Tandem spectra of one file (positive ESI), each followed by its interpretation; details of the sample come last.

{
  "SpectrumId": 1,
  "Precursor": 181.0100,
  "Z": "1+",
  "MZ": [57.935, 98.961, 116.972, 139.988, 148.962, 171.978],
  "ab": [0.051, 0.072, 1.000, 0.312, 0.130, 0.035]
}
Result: Likely inorganic or metal-containing ion. Retention time: 10.1 min.

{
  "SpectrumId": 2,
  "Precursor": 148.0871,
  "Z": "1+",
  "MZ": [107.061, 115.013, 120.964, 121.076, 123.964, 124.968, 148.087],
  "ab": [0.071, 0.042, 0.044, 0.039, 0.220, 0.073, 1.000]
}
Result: Tentative composition C8H10N3+. Retention time: 10.3 min.

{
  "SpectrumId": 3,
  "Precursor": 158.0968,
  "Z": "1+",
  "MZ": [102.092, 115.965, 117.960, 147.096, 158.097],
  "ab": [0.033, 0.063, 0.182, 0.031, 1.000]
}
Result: Likely inorganic or metal-containing ion. This scan alone may not settle the call. Retention time: 10.3 min.

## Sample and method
Instrument: Q Exactive
Sample metadata: run type: blank
Project: ABX 3D Mouse Plates 22-28
